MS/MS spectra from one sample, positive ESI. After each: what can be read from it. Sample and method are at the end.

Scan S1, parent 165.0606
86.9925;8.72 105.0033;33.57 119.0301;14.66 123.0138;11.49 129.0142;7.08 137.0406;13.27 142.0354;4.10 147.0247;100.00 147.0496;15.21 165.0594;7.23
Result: Likely magnesium adduct ion: MgC4H13O5+. Observed at 83 s.

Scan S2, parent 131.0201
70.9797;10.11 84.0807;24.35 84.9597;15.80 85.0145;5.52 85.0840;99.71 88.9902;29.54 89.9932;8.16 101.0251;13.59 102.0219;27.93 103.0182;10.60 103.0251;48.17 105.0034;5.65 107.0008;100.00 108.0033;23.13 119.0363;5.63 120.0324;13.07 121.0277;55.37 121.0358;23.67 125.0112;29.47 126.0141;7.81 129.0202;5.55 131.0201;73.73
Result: Losses from the precursor: CO to 103.0251. Observed at 83 s.

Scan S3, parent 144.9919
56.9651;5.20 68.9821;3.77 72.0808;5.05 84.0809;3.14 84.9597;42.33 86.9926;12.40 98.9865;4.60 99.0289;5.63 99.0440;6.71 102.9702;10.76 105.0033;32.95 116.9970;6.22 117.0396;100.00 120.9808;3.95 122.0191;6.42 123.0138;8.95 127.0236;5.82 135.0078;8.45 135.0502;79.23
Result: Not annotated. Observed at 83 s.

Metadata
Source: Homo sapiens
Preparation in this study: UHPLC-MS/MS on Vanquish with Q-Exactive Orbitrap, positive polarity, data-dependent MS2 with different intensity/exclusion settings (IE0, IE1, IE2); pooled reference materials.
Treatment: vegan diet
Material: stool
Extract: wet
Method: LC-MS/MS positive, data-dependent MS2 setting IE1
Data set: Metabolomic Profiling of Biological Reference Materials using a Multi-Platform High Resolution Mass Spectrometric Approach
